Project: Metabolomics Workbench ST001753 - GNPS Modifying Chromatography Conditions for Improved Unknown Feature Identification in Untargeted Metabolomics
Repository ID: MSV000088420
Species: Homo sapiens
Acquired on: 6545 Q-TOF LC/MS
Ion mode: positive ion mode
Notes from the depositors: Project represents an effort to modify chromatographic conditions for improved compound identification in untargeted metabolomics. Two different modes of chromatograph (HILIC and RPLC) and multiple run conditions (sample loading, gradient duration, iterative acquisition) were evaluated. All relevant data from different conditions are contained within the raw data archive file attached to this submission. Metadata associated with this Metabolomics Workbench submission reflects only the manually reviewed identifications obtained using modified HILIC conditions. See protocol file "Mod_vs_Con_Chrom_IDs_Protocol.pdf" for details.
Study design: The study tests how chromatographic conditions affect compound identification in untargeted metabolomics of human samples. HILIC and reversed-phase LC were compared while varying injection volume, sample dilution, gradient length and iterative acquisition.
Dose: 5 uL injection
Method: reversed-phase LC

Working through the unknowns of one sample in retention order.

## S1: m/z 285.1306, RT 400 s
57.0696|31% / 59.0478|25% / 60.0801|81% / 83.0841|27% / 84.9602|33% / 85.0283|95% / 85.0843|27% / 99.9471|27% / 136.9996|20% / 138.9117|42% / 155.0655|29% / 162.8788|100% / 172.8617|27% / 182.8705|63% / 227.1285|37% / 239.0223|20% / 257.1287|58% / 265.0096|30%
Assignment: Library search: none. Formula: undetermined. Small ions: 85.0283 C4H5O2+, 60.0801 C3H10N+, 57.0696 C4H9+. Often a marker: 85.0283 (the acylcarnitine marker); isomers are possible.

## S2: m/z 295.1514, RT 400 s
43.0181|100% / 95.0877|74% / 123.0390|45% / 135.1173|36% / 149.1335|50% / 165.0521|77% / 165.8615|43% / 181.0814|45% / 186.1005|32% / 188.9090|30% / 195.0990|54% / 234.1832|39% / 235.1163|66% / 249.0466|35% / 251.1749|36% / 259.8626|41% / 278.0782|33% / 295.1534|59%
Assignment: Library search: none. Formula: undetermined. Small ions: 149.1335 C11H17+, 135.1173 C10H15+, 43.0181 C2H3O+.

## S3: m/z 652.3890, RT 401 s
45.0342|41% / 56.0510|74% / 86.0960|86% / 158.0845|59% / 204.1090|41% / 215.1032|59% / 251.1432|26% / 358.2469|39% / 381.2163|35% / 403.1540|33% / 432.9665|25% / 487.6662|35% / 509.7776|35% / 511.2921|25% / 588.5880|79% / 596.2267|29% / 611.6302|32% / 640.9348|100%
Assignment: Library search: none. Formula: undetermined. Small ions: 86.0960 C5H12N+, 45.0342 C2H5O+. Often a marker: 86.0960 (leucine or isoleucine immonium); isomers are possible.

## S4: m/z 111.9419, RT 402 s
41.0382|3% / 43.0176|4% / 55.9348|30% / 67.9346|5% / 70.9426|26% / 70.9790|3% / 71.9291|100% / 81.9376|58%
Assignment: Reads as inorganic or metal-containing ion. Confidence 0.80.

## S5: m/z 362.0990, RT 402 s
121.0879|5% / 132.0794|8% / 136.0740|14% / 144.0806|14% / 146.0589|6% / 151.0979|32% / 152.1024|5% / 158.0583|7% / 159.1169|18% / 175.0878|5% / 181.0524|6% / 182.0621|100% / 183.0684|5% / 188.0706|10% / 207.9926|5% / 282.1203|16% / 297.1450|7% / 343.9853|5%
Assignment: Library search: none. Formula: undetermined. Small ions: 159.1169 C12H15+, 144.0806 C10H10N+.

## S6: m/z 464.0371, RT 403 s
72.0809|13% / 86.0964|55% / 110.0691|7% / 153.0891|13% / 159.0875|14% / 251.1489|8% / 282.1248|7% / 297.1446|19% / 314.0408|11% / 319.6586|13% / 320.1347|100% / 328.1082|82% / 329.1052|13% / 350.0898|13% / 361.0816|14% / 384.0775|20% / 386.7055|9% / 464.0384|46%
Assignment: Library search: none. Formula: undetermined. Neutral losses: SO3 to 384.0775. Small ions: 86.0964 C5H12N+, 72.0809 C4H10N+. Often a marker: 86.0964 (leucine or isoleucine immonium); isomers are possible.

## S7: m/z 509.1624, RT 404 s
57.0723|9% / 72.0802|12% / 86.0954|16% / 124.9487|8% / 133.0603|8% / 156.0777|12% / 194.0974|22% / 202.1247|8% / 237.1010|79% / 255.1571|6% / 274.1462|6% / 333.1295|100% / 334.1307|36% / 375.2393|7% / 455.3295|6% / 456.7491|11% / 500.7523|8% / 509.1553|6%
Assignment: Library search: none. Formula: undetermined. Neutral losses: C6H8O6 to 333.1295. Small ions: 86.0954 C5H12N+, 72.0802 C4H10N+. Often a marker: 86.0954 (leucine or isoleucine immonium); isomers are possible.

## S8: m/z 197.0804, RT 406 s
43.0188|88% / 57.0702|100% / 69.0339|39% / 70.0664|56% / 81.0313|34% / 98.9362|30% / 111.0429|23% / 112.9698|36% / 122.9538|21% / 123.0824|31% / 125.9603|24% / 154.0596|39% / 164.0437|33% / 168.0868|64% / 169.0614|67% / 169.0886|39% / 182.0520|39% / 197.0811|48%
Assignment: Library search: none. Formula: undetermined. Small ions: 69.0339 C4H5O+, 57.0702 C4H9+, 43.0188 C2H3O+.

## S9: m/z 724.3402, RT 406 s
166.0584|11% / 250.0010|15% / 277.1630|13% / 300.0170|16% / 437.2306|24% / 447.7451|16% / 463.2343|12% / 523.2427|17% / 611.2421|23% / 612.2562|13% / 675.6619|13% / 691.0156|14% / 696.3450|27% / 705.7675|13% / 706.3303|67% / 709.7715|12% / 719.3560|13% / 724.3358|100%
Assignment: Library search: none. Tentative formulas, best first: C39H48F2N3O8+, score 0.80. Top candidate: [M+H]+ of C39H47F2N3O8. If C39H48F2N3O8+: main product ions: 706.3303 C39H46F2N3O7+, 696.3450 C38H48F2N3O7+, 612.2562 C37H36F2NO5+, 611.2421 C34H37F2O8+. Neutral losses: H2O to 706.3303, CO to 696.3450.

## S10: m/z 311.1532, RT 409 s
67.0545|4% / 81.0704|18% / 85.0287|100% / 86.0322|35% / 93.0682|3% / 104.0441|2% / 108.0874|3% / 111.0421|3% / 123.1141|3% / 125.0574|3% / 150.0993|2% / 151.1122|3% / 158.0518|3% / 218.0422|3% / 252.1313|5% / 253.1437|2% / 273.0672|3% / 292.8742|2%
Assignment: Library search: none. Formula: undetermined. Small ions: 85.0287 C4H5O2+, 81.0704 C6H9+.

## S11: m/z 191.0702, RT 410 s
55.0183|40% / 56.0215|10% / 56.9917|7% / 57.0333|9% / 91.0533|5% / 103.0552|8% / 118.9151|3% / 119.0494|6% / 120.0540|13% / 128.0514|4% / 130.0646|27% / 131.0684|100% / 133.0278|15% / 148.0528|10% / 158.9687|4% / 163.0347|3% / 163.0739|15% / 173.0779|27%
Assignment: Tentative composition C11H11O3+. Much of the strong signal is not assigned to this ion.

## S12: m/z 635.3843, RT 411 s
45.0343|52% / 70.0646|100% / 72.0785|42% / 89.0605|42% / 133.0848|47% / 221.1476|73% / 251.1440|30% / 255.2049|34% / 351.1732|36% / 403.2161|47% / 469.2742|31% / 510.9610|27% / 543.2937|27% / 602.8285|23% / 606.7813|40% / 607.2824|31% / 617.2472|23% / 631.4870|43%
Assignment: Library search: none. Formula: undetermined. Small ions: 89.0605 C4H9O2+, 70.0646 C4H8N+, 45.0343 C2H5O+. Often a marker: 89.0605 (polyethylene glycol unit), 70.0646 (proline immonium); isomers are possible.

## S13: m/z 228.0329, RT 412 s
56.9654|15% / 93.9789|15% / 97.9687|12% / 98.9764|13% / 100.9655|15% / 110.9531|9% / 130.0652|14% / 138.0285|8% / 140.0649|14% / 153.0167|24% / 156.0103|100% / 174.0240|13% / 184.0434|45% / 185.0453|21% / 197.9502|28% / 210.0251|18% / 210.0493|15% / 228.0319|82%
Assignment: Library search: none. Tentative formulas, best first: C9H10NO4S+, score 0.31. Neutral losses: CO2 to 184.0434. Small ions: 130.0652 C9H8N+.

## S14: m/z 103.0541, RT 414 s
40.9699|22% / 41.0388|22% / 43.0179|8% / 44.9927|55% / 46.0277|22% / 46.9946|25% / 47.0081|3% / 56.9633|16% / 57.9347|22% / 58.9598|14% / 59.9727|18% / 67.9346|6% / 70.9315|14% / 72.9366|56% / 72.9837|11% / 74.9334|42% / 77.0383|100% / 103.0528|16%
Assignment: Tentative composition C8H7+. Much of the strong signal is not assigned to this ion.

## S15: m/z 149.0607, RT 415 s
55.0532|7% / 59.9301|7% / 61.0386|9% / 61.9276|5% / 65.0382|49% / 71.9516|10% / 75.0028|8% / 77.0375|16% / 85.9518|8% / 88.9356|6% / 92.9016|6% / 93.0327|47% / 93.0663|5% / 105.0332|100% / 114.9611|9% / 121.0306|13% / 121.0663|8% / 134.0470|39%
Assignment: Likely formula C9H8O2 ([M+H]+, ion C9H9O2+). Confidence 0.85.
Peaks:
  65.0382: C5H5+
  77.0375: C6H5+
  93.0327: C6H5O+
  105.0332: C7H5O+

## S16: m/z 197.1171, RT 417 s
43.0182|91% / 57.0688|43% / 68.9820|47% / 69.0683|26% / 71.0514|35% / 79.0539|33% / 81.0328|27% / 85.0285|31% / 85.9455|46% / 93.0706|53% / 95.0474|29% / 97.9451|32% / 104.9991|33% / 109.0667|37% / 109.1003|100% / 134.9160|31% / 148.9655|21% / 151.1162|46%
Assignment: Likely formula C11H16O3 ([M+H]+, ion C11H17O3+). Much of the strong signal is not assigned to this ion.

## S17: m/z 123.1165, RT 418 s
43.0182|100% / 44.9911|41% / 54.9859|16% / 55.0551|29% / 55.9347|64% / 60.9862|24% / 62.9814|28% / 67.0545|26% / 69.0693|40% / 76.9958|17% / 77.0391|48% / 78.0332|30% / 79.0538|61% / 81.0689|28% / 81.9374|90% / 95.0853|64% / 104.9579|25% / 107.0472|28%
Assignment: Tentative composition C9H15+. Much of the strong signal is not assigned to this ion.

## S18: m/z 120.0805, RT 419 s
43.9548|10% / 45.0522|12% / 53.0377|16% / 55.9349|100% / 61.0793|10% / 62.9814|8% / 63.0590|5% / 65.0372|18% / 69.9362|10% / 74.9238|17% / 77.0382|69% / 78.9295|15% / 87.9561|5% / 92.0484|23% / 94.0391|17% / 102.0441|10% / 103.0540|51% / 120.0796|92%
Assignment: The ion is C8H10N+.

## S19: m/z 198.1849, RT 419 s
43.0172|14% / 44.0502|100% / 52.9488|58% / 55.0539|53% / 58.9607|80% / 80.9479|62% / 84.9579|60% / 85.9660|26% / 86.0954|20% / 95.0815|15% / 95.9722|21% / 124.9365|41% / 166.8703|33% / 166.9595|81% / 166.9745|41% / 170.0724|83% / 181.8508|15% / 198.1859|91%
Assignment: Likely formula C12H23NO ([M+H]+, ion C12H24NO+). Much of the strong signal is not assigned to this ion.

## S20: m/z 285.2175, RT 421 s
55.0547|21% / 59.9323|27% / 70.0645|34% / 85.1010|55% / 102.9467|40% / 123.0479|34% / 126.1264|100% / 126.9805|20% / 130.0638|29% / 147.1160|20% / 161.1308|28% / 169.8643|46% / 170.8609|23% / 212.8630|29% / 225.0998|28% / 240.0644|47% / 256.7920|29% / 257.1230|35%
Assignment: Tentative composition C15H29N2O3+. Much of the strong signal is not assigned to this ion.

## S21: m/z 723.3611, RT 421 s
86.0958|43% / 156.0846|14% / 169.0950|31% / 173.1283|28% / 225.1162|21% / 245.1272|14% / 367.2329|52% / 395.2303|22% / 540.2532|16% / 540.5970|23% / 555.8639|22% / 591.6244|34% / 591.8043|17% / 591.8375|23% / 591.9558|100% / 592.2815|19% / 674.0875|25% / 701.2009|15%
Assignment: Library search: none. Formula: undetermined. Small ions: 86.0958 C5H12N+. Often a marker: 86.0958 (leucine or isoleucine immonium); isomers are possible.

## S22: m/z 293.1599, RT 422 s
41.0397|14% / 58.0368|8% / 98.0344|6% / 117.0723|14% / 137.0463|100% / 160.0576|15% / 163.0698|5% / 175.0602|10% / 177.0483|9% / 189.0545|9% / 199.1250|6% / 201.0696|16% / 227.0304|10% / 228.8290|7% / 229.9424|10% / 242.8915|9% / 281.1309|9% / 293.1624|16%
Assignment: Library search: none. Tentative formulas, best first: C14H29O2S2+, score 0.10. Small ions: 41.0397 C3H5+.

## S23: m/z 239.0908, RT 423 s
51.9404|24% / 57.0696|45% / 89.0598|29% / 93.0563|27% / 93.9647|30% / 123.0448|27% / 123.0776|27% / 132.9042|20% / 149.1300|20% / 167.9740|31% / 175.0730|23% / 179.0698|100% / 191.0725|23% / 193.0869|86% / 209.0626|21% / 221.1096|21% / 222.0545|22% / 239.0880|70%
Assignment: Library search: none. Tentative formulas, best first: C12H15O5+, score 0.61. Top candidate: [M+H]+ of C12H14O5. If C12H15O5+: fragment formulas: 193.0869 C11H13O3+, 179.0698 C10H11O3+, 123.0448 C7H7O2+, 89.0598 C4H9O2+, 57.0696 C4H9+. Neutral losses: C2H4O2 to 179.0698.

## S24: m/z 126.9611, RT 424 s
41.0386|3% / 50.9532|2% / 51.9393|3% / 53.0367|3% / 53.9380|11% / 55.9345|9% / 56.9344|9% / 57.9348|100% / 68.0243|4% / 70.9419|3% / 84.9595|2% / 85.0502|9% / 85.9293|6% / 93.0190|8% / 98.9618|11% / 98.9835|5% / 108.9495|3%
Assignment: Reads as inorganic or metal-containing ion. Confidence 0.80.

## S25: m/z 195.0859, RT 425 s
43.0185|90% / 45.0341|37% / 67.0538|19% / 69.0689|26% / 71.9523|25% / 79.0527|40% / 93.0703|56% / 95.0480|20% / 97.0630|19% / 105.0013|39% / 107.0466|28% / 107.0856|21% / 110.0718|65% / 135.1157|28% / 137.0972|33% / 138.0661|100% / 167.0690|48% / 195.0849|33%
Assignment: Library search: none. Formula: undetermined. Small ions: 93.0703 C7H9+, 45.0341 C2H5O+, 43.0185 C2H3O+.
